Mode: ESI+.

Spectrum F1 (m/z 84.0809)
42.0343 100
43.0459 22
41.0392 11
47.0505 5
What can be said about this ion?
Precursor loses C3H6 to 42.0343. C5H10N+; most likely C5H9N as [M+H]+. No structure assigned. Class: Organonitrogen compounds. Retention time: 57 s.
Ranked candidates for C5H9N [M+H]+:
  Isovaleronitrile, CC(C)CC#N 16%
  other 84%

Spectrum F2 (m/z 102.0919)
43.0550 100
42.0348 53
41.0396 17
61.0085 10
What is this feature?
Best ion formula, uncertain: C5H12NO+. Retention time: 82 s.

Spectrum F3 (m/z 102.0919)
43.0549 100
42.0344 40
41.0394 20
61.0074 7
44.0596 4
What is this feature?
Assigned ions: 43.0549 C3H7+, 42.0344 C2H4N+. Best ion formula, uncertain: C5H12NO+. Retention time: 323 s.

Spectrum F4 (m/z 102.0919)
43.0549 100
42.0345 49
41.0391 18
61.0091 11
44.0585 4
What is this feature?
Best ion formula, uncertain: C5H12NO+. Retention time: 112 s.

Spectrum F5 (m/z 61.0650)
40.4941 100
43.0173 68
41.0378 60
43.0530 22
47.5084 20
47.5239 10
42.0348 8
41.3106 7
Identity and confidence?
Best ion formula, uncertain: C3H9O+. Some main peaks are unassigned, so the spectrum may be mixed. Retention time: 85 s.

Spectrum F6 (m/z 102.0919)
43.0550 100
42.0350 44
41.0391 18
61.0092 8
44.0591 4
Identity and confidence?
Best ion formula, uncertain: C5H12NO+. Retention time: 296 s.

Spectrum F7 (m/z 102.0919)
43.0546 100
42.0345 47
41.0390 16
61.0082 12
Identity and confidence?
Main product ions: 43.0546 C3H7+, 42.0345 C2H4N+, 41.0390 C3H5+. Best ion formula, uncertain: C5H12NO+. Retention time: 20 s.

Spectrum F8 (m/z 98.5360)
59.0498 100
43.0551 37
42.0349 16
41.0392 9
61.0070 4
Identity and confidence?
No confident match or formula. Retention time: 102 s.

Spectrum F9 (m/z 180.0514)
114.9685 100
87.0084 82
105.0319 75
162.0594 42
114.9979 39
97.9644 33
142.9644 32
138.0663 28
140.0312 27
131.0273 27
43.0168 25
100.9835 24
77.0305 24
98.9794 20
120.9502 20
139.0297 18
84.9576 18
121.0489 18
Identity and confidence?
Small ions: 87.0084 C3H3O3+, 43.0168 C2H3O+. Retention time: 371 s.

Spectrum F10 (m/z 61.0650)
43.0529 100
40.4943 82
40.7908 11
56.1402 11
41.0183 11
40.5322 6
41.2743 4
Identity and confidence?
Best ion formula, uncertain: C3H9O+. This scan alone may not settle the call. Some main peaks are unassigned, so the spectrum may be mixed. Retention time: 91 s.

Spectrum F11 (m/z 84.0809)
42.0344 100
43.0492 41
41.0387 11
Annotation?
Precursor loses C3H6 to 42.0344. C5H10N+; most likely C5H9N as [M+H]+. No structure assigned. Class: Organonitrogen compounds. Retention time: 156 s.
Ranked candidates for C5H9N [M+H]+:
  Isovaleronitrile, CC(C)CC#N 15%
  other 85%

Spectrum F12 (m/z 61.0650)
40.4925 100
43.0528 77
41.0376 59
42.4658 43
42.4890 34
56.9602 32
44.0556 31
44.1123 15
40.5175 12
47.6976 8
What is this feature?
Best ion formula, uncertain: C3H9O+. This scan alone may not settle the call. Retention time: 328 s.

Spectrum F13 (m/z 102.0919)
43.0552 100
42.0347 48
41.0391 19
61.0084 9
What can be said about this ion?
Best ion formula, uncertain: C5H12NO+. Retention time: 142 s.

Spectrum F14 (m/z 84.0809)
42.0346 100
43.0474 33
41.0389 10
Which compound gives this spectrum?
Precursor loses C3H6 to 42.0346. Peaks explained: 42.0346 C2H4N+, 41.0389 C3H5+. C5H10N+; most likely C5H9N as [M+H]+. No structure assigned. Retention time: 90 s.
Ranked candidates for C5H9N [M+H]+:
  Isovaleronitrile, CC(C)CC#N 15%
  other 85%

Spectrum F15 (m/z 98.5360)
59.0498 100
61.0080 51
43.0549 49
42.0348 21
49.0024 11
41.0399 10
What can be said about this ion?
Unassigned. Retention time: 186 s.

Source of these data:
Source: Fraxinus excelsior
Mass spectrometer: 6520 Q-TOF LC/MS (Agilent)
Health: low susceptibility to ash dieback (tolerant)
Material: leaf
Genotype: tree genotype A
Extract: 80% methanol
Project: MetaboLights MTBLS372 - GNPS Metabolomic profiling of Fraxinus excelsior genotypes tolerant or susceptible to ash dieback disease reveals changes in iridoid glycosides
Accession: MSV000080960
